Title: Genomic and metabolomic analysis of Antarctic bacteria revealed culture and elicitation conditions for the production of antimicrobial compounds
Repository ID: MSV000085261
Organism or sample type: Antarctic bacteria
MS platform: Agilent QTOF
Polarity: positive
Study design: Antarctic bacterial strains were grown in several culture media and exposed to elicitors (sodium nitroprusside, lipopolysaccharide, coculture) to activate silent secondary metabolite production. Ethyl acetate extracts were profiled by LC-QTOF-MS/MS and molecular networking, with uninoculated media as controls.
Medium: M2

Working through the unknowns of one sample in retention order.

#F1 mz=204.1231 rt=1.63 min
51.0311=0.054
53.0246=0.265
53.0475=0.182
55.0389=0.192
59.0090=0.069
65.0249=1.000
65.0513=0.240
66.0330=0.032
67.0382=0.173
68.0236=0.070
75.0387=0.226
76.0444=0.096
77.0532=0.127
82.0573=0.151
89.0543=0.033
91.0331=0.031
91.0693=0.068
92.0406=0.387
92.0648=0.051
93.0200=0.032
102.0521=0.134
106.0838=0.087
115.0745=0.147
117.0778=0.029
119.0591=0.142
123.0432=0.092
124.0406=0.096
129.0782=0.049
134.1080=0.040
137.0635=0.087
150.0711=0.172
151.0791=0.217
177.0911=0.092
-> Ion formula probably C10H14N5+. This scan alone may not settle the call. Some main peaks are unassigned, so the spectrum may be mixed.

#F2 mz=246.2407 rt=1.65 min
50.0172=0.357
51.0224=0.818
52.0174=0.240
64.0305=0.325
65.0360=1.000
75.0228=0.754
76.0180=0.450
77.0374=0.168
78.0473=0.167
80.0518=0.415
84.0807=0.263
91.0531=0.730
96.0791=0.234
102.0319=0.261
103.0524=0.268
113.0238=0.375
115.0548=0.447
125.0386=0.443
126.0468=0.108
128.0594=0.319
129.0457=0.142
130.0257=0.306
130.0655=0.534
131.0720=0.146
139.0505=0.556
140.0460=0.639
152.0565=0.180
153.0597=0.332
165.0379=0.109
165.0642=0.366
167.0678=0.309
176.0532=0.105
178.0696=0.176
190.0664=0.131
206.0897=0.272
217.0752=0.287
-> Ion formula probably C14H32NO2+. This scan alone may not settle the call. Some main peaks are unassigned, so the spectrum may be mixed.

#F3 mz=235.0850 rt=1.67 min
51.0210=0.249
53.0364=0.131
55.0164=0.121 = C3H3O+ (loss of C12H8N2)
63.0225=0.311 = C5H3+ (loss of C10H8N2O)
64.0163=0.189 = C4H2N+ (loss of C11H9NO)
65.0388=0.646 = C5H5+ (loss of C10H6N2O)
67.0201=0.190
67.0398=0.132
77.0381=0.483 = C6H5+ (loss of C9H6N2O)
89.0357=0.372
91.0523=0.141 = C7H7+ (loss of C8H4N2O)
113.0376=0.739 = C9H5+ (loss of C6H6N2O)
114.0311=0.167
115.0532=0.993 = C9H7+ (loss of C6H4N2O)
128.0519=0.176
139.0511=0.432
140.0483=1.000 = C10H6N+ (loss of C5H5NO)
141.0488=0.332
142.0608=0.138
150.0456=0.158
151.0524=0.491 = C12H7+ (loss of C3H4N2O)
152.0517=0.291
153.0648=0.121
154.0553=0.156
163.0505=0.122
164.0594=0.449
165.0706=0.408 = C13H9+ (loss of C2H2N2O)
166.0480=0.324
167.0568=0.309
168.0661=0.155
174.0462=0.236
177.0540=0.152
179.0597=0.228 = C12H7N2+ (loss of C3H4O)
190.0603=0.255
191.0593=0.159 = C13H7N2+ (loss of C2H4O)
205.0712=0.585
-> Likely formula C15H10N2O ([M+H]+, ion C15H11N2O+). This scan alone may not settle the call.
Ranked candidates for C15H10N2O [M+H]+: Cc1cc(=O)c2nccc3c4ccccc4n1c23 14%; something else 86%

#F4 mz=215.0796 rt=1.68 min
51.0227=1.000 = C4H3+ (loss of C8H8N2O2)
52.0175=0.194 = C3H2N+ (loss of C9H9NO2)
52.0494=0.057
53.0393=0.700 = C4H5+ (loss of C8H6N2O2)
54.0303=0.025
54.0419=0.076
54.0505=0.024
55.0325=0.027
62.0170=0.053
63.0236=0.228 = C5H3+ (loss of C7H8N2O2)
64.0220=0.056
65.0244=0.113
65.0395=0.113 = C5H5+ (loss of C7H6N2O2)
66.0409=0.045
67.0389=0.032
67.0536=0.054 = C5H7+ (loss of C7H4N2O2)
74.0135=0.045
75.0207=0.084
76.0130=0.085
76.0241=0.066
77.0381=0.887 = C6H5+ (loss of C6H6N2O2)
78.0348=0.358 = C5H4N+ (loss of C7H7NO2)
79.0333=0.032
80.0470=0.095
90.0390=0.028
92.0345=0.049
102.0327=0.075 = C7H4N+ (loss of C5H7NO2)
103.0388=0.151
104.0517=0.142
115.0518=0.041
139.0525=0.070 = C11H7+ (loss of CH4N2O2)
152.0612=0.045
156.0401=0.046
163.0516=0.057
188.0416=0.044
190.0568=0.044
-> Ion formula probably C12H11N2O2+.

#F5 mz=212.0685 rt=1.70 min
51.0221=0.991 = C4H3+ (loss of C9H7NO2)
52.0175=0.085 = C3H2N+ (loss of C10H8O2)
53.0021=0.057 = C3HO+ (loss of C10H9NO)
53.0371=0.182 = C4H5+ (loss of C9H5NO2)
54.0320=0.207 = C3H4N+ (loss of C10H6O2)
56.0116=0.059 = C2H2NO+ (loss of C11H8O)
61.0097=0.064
63.0215=0.116 = C5H3+ (loss of C8H7NO2)
65.0370=0.196 = C5H5+ (loss of C8H5NO2)
75.0201=0.102
77.0377=1.000 = C6H5+ (loss of C7H5NO2)
78.0443=0.080
87.0198=0.057
89.0351=0.077
90.0425=0.101
91.0415=0.081
91.0491=0.058
101.0404=0.152
102.0445=0.163
102.0584=0.077
103.0370=0.114
104.0490=0.275 = C7H6N+ (loss of C6H4O2)
115.0524=0.300 = C9H7+ (loss of C4H3NO2)
117.0414=0.078
118.0630=0.066
126.0412=0.159
127.0518=0.489
128.0531=0.155
129.0624=0.074
130.0614=0.071
139.0525=0.312 = C11H7+ (loss of C2H3NO2)
140.0499=0.240 = C10H6N+ (loss of C3H4O2)
154.0639=0.435 = C11H8N+ (loss of C2H2O2)
155.0714=0.104
166.0625=0.155
167.0703=0.115
-> Likely formula C13H9NO2 ([M+H]+, ion C13H10NO2+). This scan alone may not settle the call.

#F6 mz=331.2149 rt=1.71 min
65.0364=0.058
77.0378=0.083 = C6H5+
78.0394=0.066
91.0525=0.078 = C7H7+
115.0527=0.331 = C9H7+
117.0569=0.092
130.0655=0.073 = C9H8N+
143.0710=0.317
144.0786=0.201
145.0826=0.069
156.0776=0.170
157.0882=0.214
158.0952=1.000 = C11H12N+ (loss of C12H15N)
159.0996=0.077
168.0767=0.083
169.0901=0.063
170.0936=0.126
171.1024=0.458
172.1106=0.071 = C12H14N+ (loss of C11H13N)
182.0934=0.065
184.1088=0.207
195.0997=0.083
228.0753=0.063
258.1242=0.199 = C19H16N+ (loss of C4H11N)
259.1216=0.115 = C18H15N2+ (loss of C5H12)
273.1367=0.059 = C19H17N2+ (loss of C4H10)
283.1222=0.073
284.1272=0.061
285.1378=0.414
286.1364=0.119
287.1493=0.065
298.1436=0.145
299.1512=0.732
300.1545=0.212
301.1606=0.071
315.1744=0.059
-> Tentatively CN1C(=CC2=[N+](C)c3ccccc3C2(C)C)C(C)(C)c2ccccc21 (C23H27N2, [M]+).
Ranked candidates for C23H27N2 [M]+: CN1C(=CC2=[N+](C)c3ccccc3C2(C)C)C(C)(C)c2ccccc21 60%; something else 40%

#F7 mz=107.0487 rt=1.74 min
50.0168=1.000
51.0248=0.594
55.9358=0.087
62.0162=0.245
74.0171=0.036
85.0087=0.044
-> Composition C7H7O+; not identified further. This scan alone may not settle the call. Some main peaks are unassigned, so the spectrum may be mixed.

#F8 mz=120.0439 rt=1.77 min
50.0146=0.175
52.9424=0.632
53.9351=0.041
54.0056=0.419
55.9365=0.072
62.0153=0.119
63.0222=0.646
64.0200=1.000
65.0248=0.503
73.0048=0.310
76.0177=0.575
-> Composition C7H6NO+; not identified further. This scan alone may not settle the call. Some main peaks are unassigned, so the spectrum may be mixed.

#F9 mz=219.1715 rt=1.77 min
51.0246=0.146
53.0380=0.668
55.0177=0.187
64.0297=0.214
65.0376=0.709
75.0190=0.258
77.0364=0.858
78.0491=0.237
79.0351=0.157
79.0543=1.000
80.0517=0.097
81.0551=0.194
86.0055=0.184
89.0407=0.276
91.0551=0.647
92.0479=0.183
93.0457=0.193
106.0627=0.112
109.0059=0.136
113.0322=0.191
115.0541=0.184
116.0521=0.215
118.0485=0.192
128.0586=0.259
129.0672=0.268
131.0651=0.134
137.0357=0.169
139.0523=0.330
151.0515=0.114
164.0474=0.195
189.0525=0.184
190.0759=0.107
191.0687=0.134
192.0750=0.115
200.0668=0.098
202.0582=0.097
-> Composition C15H23O+; not identified further. This scan alone may not settle the call. Some main peaks are unassigned, so the spectrum may be mixed.

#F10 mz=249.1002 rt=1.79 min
51.0224=0.495 = C4H3+ (loss of C10H11N2NaO)
52.0299=0.053
54.0326=0.065
63.0237=0.079 = C5H3+ (loss of C9H11N2NaO)
65.0364=0.066
75.0218=0.061
76.0151=0.048 = C3H3NNa+ (loss of C11H11NO)
77.0384=1.000 = C6H5+ (loss of C8H9N2NaO)
78.0336=0.078 = C5H4N+ (loss of C9H10NNaO)
78.0443=0.063
89.0406=0.037
90.0442=0.060
91.0515=0.038
102.0301=0.055 = C5H5NNa+ (loss of C9H9NO)
103.0551=0.062 = C8H7+ (loss of C6H7N2NaO)
104.0521=0.083
113.0413=0.069
115.0536=0.074 = C9H7+ (loss of C5H7N2NaO)
117.0587=0.044
127.0505=0.038
128.0458=0.058 = C7H7NNa+ (loss of C7H7NO)
130.0638=0.104
132.0382=0.064
140.0462=0.035
141.0577=0.035
151.0533=0.145 = C12H7+ (loss of C2H7N2NaO)
152.0595=0.080
152.1255=0.042
165.0668=0.074
166.0705=0.084
167.0675=0.038
176.0573=0.057
192.0760=0.044 = C12H11NNa+ (loss of C2H3NO)
203.0658=0.035
204.0750=0.097
239.7449=0.045
-> Ion formula probably C14H14N2NaO+. Another ion of the same compound would help confirm this.

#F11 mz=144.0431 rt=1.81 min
50.0138=0.265
51.0229=0.539 = C4H3+ (loss of C5H3NO)
61.0085=0.068
62.0141=0.981
63.0218=1.000 = C5H3+ (loss of C4H3NO)
64.0304=0.177
65.0385=0.193
73.0066=0.048
74.0129=0.289
75.0189=0.266
77.0370=0.372 = C6H5+ (loss of C3HNO)
78.0421=0.153
85.0030=0.033
87.0194=0.159
88.0321=0.056
89.0400=0.338
90.0320=0.112 = C6H4N+ (loss of C3H2O)
90.8994=0.084
103.0498=0.040
111.0156=0.131
113.0386=0.120
115.0508=0.161
-> Likely formula C9H5NO ([M+H]+, ion C9H6NO+).

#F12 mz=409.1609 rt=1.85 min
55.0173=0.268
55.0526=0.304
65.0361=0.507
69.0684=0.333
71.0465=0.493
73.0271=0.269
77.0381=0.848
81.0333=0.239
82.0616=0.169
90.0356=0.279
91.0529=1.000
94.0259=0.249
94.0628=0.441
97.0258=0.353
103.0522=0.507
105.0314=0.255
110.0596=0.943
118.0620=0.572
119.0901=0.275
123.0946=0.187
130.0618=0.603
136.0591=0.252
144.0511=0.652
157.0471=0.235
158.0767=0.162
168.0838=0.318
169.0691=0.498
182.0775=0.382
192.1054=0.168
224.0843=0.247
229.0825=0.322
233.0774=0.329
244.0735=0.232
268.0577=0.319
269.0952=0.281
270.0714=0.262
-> Small ions: 73.0271 C3H5O2+, 69.0684 C5H9+, 55.0526 C4H7+, 55.0173 C3H3O+. Formula: undetermined. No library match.

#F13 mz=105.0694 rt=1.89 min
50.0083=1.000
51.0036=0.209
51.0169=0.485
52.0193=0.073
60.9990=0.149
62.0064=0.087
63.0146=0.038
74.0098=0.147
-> Composition C8H9+; not identified further. Some main peaks are unassigned, so the spectrum may be mixed.

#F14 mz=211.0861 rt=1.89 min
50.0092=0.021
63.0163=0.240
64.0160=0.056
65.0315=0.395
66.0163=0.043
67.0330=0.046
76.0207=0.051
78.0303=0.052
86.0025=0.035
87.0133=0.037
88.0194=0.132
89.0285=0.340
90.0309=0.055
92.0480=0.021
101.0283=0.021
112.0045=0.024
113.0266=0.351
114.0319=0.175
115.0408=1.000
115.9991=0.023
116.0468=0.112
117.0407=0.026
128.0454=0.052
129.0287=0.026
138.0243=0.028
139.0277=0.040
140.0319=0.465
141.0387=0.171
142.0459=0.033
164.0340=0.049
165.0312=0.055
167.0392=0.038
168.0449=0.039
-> Ion formula probably C13H11N2O+. This scan alone may not settle the call. Some main peaks are unassigned, so the spectrum may be mixed.

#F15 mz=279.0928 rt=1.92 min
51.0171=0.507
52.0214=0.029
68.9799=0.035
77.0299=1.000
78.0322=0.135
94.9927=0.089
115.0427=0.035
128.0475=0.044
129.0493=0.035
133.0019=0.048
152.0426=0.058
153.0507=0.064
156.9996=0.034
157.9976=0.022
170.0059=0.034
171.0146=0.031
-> Ion formula probably C8H15N4O7+. This scan alone may not settle the call. Some main peaks are unassigned, so the spectrum may be mixed.

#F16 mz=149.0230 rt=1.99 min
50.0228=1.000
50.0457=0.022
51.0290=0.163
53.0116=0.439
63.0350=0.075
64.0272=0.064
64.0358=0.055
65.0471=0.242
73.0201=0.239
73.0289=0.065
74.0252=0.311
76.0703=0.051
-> Ion formula probably C8H5O3+. Some main peaks are unassigned, so the spectrum may be mixed.
